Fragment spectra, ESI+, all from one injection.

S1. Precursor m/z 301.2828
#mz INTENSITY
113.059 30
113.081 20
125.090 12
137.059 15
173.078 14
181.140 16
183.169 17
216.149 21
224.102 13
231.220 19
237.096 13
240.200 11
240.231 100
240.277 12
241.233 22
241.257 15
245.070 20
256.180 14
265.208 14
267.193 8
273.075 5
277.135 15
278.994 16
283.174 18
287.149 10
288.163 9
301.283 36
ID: Ion formula C17H37N2O2+; adduct and structure open. This scan alone may not settle the call. Much of the strong signal is not assigned to this ion. Observed at 4.7 min.

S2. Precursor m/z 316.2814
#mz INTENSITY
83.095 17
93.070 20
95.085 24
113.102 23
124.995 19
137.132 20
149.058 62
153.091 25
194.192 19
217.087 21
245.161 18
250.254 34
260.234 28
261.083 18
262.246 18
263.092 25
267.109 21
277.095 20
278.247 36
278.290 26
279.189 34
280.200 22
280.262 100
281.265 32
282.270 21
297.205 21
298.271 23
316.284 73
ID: Best ion formula, uncertain: C18H38NO3+. This scan alone may not settle the call. Much of the strong signal is not assigned to this ion. Observed at 4.8 min.

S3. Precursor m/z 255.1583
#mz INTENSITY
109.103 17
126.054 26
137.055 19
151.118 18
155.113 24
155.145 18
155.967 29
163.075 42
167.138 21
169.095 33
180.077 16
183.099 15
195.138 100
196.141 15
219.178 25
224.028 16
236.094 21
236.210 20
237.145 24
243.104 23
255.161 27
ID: Best ion formula, uncertain: C14H23O4+. This scan alone may not settle the call. Much of the strong signal is not assigned to this ion. Observed at 4.5 min.

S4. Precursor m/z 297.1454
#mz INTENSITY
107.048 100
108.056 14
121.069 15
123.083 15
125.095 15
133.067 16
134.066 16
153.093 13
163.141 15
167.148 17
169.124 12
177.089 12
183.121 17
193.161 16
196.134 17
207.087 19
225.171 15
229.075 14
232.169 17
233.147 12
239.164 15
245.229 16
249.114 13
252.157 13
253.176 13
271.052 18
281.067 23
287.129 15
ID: Best ion formula, uncertain: C19H21O3+. This scan alone may not settle the call. Much of the strong signal is not assigned to this ion. Observed at 4.4 min.

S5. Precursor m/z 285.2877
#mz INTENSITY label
95.081 4
103.122 3 C5H15N2+
113.060 35
121.080 3
125.059 3
141.054 4
170.120 4
188.133 4
192.033 4
204.183 5
209.118 4
211.182 4
221.078 3
230.125 3
240.231 62 C15H30NO+
241.233 19
261.047 4
267.092 5
268.161 3
268.187 4
276.114 3
285.289 100 C17H37N2O+ precursor
ID: Ion C17H37N2O+, likely [M+H]+ of C17H36N2O; structure open. This scan alone may not settle the call. Confidence 0.70. Observed at 4.7 min.
Possible structures for C17H36N2O [M+H]+ (probability): 0.11 N-[2-(dimethylamino)ethyl]tridecanamide, CCCCCCCCCCCCC(=O)NCCN(C)C; 0.06 N-[3-(Dimethylamino)propyl]dodecanamide, CCCCCCCCCCCC(=O)NCCCN(C)C; 0.05 N-[3-(ethylamino)propyl]dodecanamide, CCCCCCCCCCCC(=O)NCCCNCC; 0.78 none of these

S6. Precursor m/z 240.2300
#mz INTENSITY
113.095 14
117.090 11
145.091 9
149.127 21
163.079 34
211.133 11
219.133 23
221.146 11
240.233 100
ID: Best ion formula, uncertain: C15H30NO+. This scan alone may not settle the call. Observed at 4.7 min.

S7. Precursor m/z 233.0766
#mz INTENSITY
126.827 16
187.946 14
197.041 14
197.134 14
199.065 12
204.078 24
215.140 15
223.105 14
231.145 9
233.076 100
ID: Best ion formula, uncertain: C11H14NaO4+. Another ion of the same compound would help confirm this. Observed at 4.5 min.

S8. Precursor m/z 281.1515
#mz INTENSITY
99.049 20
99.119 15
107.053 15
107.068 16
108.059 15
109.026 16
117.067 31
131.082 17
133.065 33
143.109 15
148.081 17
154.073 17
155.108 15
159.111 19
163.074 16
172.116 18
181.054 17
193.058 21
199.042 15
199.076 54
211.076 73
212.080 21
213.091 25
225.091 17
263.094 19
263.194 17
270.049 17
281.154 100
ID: Best ion formula, uncertain: C19H21O2+. This scan alone may not settle the call. Much of the strong signal is not assigned to this ion. Observed at 4.5 min.

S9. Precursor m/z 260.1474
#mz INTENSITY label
97.103 25 C7H13+
111.082 18 C7H11O+
113.060 100 C6H9O2+
114.063 27
179.005 12
181.070 12
195.178 24
223.173 15
227.159 25
241.272 12
243.125 25 C12H19O5+
243.153 27
260.147 23 C12H22NO5+ precursor
ID: Best ion formula, uncertain: C12H22NO5+. This scan alone may not settle the call. Confidence 0.85. Observed at 4.7 min.

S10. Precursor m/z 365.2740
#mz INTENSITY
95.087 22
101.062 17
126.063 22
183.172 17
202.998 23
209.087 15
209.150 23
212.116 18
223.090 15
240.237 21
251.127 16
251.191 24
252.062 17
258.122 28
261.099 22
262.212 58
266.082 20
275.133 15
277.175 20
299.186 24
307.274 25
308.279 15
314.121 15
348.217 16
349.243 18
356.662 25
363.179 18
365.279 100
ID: Best ion formula, uncertain: C19H38N2NaO3+. This scan alone may not settle the call. Observed at 4.6 min.

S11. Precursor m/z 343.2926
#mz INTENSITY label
95.082 4
141.093 4
154.055 5
163.074 5 C10H11O2+
240.230 100 C15H30NO+
241.208 5
241.233 26
307.193 4
319.137 4
321.668 5
325.196 4
326.998 4
343.294 15 C19H39N2O3+ precursor
ID: Best ion formula, uncertain: C19H39N2O3+. Confidence 0.89. Observed at 4.7 min.

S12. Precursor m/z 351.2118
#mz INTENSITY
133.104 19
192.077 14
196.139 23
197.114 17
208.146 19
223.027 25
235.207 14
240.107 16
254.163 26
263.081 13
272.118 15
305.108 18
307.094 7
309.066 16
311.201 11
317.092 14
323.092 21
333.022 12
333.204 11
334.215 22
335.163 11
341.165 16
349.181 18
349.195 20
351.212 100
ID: Best ion formula, uncertain: C20H31O5+. This scan alone may not settle the call. Much of the strong signal is not assigned to this ion. Observed at 4.5 min.

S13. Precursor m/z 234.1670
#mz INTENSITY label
97.101 14 C7H13+
125.097 17 C8H13O+
135.075 14
143.107 17 C8H15O2+
144.085 19
154.092 10
157.058 9
171.101 17 C9H15O3+
173.130 14
189.092 10
194.067 16
199.070 19
201.138 17
207.050 9
216.957 7
217.143 100 C11H21O4+
217.189 15
218.167 10
219.117 10
ID: [M+NH4]+ of C11H20O4; best candidate, uncertain: azelaic acid monoethyl ester, CCOC(=O)CCCCCCCC(=O)O. This scan alone may not settle the call. Confidence 0.59. Observed at 4.3 min.
Possible structures for C11H20O4 [M+NH4]+ (probability): 0.59 azelaic acid monoethyl ester, CCOC(=O)CCCCCCCC(=O)O; 0.41 none of these

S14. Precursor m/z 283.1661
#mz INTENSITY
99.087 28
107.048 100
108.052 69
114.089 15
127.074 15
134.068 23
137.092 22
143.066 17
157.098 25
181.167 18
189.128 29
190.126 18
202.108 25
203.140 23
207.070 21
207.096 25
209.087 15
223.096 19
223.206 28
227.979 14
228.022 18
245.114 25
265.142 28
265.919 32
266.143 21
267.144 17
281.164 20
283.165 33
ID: Best ion formula, uncertain: C19H23O2+. This scan alone may not settle the call. Much of the strong signal is not assigned to this ion. Observed at 4.4 min.

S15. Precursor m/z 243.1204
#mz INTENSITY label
99.047 18
113.060 100 C6H9O2+
113.104 11
114.063 11
114.095 13
192.069 14
227.120 8
ID: Best ion formula, uncertain: C12H19O5+. Another ion of the same compound would help confirm this. Confidence 0.66. Observed at 4.6 min.

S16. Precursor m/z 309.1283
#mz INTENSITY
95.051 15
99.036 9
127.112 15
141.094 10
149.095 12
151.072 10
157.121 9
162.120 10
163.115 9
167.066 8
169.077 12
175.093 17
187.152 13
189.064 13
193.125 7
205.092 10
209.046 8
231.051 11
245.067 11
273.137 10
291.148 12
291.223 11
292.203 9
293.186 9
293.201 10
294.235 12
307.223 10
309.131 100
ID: Best ion formula, uncertain: C14H22NaO6+. Another ion of the same compound would help confirm this. Observed at 4.5 min.

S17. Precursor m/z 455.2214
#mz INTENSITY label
95.047 6
99.041 6 C3H8NaO2+
123.069 4
123.118 6 C9H15+
126.099 4
168.063 5
191.071 6 C11H11O3+
211.094 6
212.096 5
217.145 6 C11H21O4+
227.129 5 C12H19O4+
239.086 6
239.123 95 C11H20NaO4+
240.128 16
245.149 7 C14H22NaO2+
246.115 4
266.136 4
267.120 19 C12H20NaO5+
267.160 6 C15H23O4+
268.123 7
283.080 5 C11H16NaO7+
286.107 7
291.118 5 C14H20NaO5+
349.195 6 C18H30NaO5+
452.169 5
452.258 6
453.277 5
455.224 100 C21H36NaO9+ precursor
ID: Best ion formula, uncertain: C21H36NaO9+. Observed at 4.3 min.

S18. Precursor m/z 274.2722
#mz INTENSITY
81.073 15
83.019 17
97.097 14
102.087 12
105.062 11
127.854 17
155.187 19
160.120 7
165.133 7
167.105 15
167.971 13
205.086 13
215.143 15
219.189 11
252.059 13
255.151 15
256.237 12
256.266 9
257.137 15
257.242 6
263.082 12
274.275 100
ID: Best ion formula, uncertain: C16H36NO2+. This scan alone may not settle the call. Much of the strong signal is not assigned to this ion. Observed at 4.7 min.

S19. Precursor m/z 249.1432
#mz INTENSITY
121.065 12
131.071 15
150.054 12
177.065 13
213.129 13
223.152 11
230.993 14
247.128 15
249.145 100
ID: Best ion formula, uncertain: C13H22NaO3+. Another ion of the same compound would help confirm this. Observed at 4.4 min.

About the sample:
Organism or sample type: Homo sapiens
Instrument: maXis
Clinical group: healthy
Material: skin swab, lower back
Method: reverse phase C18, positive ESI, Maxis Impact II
Time: Week 3
Title: Lululemon clothes study
Tags: clothes, beauty
